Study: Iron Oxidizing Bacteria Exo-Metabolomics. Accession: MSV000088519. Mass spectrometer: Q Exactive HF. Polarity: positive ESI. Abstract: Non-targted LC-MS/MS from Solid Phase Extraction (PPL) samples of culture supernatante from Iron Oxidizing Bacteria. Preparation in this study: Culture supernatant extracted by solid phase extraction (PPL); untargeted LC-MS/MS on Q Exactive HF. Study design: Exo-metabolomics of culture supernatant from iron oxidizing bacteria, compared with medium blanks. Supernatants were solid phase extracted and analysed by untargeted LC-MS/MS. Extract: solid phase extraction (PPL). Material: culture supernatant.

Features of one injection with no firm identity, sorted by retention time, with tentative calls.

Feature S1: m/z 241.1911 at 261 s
72.0450: 35;
86.0970: 74 [C5H12N+];
112.0759: 26;
128.1071: 457 [C7H14NO+];
156.1019: 757 [C8H14NO2+ (C5H11N lost)];
168.1383: 468 [C10H18NO+ (C3H7NO lost)];
196.1331: 999 [C11H18NO2+ (C2H7N lost)];
241.1909: 235 [C13H25N2O2+ (precursor)]
Annotation: Likely formula C13H24N2O2 ([M+H]+, ion C13H25N2O2+). Confidence 0.79.

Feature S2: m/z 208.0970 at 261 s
101.0237: 32;
108.0811: 224 [C7H10N+];
134.0601: 136 [C8H8NO+ (C3H6O2 lost)];
162.0913: 236 [C10H12NO+ (CH2O2 lost)];
190.0862: 999 [C11H12NO2+ (H2O lost)]
Annotation: Likely formula C11H13NO3 ([M+H]+, ion C11H14NO3+). Confidence 0.83.

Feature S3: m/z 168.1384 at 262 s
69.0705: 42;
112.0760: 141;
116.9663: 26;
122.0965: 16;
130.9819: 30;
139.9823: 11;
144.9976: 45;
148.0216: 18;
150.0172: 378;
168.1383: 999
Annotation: Tentative composition C10H18NO+. May be an in-source fragment.

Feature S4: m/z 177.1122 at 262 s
55.0550: 26;
57.0706: 141 [C4H9+ (*CCCC)];
59.0499: 57 [C3H7O+];
75.0447: 171 [C3H7O2+];
103.0394: 999 [C4H7O3+ (*CCOCC(=O)O)];
121.0498: 35
Annotation: Likely (2-butoxyethoxy)acetic acid, CCCCOCCOCC(=O)O (C8H16O4, [M+H]+). Confidence 0.72.
Chance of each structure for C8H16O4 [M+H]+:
- (2-butoxyethoxy)acetic acid, CCCCOCCOCC(=O)O: 72%
- none of these: 28%

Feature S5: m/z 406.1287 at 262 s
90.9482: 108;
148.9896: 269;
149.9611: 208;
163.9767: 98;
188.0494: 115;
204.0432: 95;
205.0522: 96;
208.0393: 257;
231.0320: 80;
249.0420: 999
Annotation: Likely iron adduct ion: FeC16H30O8+. Confidence 0.85.

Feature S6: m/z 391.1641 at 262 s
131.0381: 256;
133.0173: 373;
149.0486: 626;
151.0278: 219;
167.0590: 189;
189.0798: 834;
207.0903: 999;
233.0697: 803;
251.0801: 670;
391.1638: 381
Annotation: Likely calcium adduct ion: CaC16H31O8+. Confidence 0.86.

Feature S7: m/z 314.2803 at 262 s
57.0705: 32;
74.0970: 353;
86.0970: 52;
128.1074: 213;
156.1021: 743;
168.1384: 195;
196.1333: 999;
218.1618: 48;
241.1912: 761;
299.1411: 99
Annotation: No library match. Candidate ion formulas, none certain: C17H36N3O2+, score 0.72. If right, neutral C17H35N3O2, [M+H]+. Under C17H36N3O2+: fragment formulas: 241.1912 C13H25N2O2+, 168.1384 C10H18NO+, 156.1021 C8H14NO2+, 128.1074 C7H14NO+, 86.0970 C5H12N+, 74.0970 C4H12N+.

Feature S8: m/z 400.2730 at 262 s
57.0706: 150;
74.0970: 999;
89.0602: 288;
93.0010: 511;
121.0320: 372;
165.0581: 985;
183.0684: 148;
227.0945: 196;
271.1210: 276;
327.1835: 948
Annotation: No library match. No confident formula. Small ions: 89.0602 C4H9O2+, 74.0970 C4H12N+. Commonly read as 89.0602 (polyethylene glycol unit), though other structures fit.
